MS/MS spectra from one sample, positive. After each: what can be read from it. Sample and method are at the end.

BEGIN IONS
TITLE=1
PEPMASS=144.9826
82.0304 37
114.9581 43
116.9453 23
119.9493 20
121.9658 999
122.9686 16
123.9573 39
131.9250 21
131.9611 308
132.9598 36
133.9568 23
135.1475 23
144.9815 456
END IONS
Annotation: Reads as inorganic or metal-containing ion. Estimated probability 0.80. Retention time: 460 s.

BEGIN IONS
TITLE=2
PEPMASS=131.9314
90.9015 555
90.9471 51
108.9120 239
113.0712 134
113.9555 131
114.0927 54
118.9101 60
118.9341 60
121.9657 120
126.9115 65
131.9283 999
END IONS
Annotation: Reads as inorganic or metal-containing ion. Estimated probability 0.80. Retention time: 462 s.

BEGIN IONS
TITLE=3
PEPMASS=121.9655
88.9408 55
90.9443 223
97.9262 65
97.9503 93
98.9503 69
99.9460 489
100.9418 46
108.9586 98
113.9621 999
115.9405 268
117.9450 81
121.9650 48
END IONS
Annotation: Reads as inorganic or metal-containing ion. Estimated probability 0.80. Retention time: 462 s.

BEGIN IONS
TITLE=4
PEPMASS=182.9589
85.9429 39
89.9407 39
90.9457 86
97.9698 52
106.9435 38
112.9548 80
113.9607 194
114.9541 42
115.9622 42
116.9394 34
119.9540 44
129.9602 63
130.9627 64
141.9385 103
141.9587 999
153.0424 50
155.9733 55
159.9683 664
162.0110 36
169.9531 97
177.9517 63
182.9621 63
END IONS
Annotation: Reads as inorganic or metal-containing ion. Estimated probability 0.65. Retention time: 464 s.

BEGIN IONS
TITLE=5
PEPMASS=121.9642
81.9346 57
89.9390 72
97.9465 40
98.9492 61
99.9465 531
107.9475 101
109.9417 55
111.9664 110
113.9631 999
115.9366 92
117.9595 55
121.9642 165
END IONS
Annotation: Reads as inorganic or metal-containing ion. Estimated probability 0.80. Retention time: 465 s.

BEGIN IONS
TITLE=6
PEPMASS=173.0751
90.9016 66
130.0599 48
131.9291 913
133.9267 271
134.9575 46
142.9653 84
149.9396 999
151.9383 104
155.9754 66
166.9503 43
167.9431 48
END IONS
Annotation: Reads as inorganic or metal-containing ion. Estimated probability 0.80. Retention time: 474 s.

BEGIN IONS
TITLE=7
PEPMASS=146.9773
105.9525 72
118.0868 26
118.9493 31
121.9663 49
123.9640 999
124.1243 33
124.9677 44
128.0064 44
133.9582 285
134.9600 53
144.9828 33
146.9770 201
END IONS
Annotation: Reads as inorganic or metal-containing ion. Estimated probability 0.80. Retention time: 485 s.

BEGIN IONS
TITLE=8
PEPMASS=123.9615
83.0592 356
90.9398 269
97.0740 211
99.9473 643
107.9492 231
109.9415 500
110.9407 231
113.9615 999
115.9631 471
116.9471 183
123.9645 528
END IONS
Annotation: Reads as inorganic or metal-containing ion. Estimated probability 0.65. Retention time: 490 s.

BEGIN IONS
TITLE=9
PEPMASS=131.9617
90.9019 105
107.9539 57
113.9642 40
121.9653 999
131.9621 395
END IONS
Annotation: Reads as inorganic or metal-containing ion. This scan alone may not settle the call. Estimated probability 0.52. Retention time: 509 s.

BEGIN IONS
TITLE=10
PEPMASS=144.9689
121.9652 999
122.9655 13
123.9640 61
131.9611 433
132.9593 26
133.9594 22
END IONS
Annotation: Reads as inorganic or metal-containing ion. Estimated probability 0.80. Retention time: 550 s.

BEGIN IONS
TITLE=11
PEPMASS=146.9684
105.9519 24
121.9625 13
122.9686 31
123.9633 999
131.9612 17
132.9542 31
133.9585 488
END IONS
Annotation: Reads as inorganic or metal-containing ion. Estimated probability 0.80. Retention time: 560 s.

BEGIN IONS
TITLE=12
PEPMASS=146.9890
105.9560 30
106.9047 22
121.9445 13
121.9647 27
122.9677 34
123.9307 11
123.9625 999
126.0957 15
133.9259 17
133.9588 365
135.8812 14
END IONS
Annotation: Reads as inorganic or metal-containing ion. Estimated probability 0.80. Retention time: 575 s.

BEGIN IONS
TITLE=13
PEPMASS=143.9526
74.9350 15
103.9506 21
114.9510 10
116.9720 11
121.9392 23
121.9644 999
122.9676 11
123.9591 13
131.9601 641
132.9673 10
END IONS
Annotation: Reads as inorganic or metal-containing ion. Estimated probability 0.80. Retention time: 576 s.

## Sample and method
Run details: a blank or control run
